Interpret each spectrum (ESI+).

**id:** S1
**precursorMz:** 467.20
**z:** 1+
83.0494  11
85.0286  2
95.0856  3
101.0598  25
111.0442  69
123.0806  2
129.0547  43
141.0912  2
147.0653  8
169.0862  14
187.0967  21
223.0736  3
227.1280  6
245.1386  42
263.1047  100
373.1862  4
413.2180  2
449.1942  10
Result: Fragments with one fitting formula: 147.0653 C6H11O4+, 129.0547 C6H9O3+, 111.0442 C6H7O2+, 101.0598 C5H9O2+, 83.0494 C5H7O+. RT 570 s.

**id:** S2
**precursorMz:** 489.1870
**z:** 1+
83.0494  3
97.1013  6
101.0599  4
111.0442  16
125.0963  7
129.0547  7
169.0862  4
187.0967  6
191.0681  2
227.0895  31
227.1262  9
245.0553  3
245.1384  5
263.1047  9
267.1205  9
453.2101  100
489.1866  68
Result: Fragments with one fitting formula: 129.0547 C6H9O3+, 125.0963 C8H13O+, 111.0442 C6H7O2+, 97.1013 C7H13+. RT 571 s.

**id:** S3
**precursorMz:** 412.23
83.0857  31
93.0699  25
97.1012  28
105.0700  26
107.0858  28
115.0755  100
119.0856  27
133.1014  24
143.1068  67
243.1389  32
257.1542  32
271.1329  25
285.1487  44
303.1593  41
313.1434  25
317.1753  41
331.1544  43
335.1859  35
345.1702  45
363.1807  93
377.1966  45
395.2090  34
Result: Fragments with one fitting formula: 143.1068 C8H15O2+, 133.1014 C10H13+, 119.0856 C9H11+, 115.0755 C6H11O2+, 107.0858 C8H11+, 105.0700 C8H9+, 97.1012 C7H13+, 93.0699 C7H9+, 83.0857 C6H11+. RT 570 s.

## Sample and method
Source given for the study: environmental samples
Mass spectrometer: Q Exactive
Sample: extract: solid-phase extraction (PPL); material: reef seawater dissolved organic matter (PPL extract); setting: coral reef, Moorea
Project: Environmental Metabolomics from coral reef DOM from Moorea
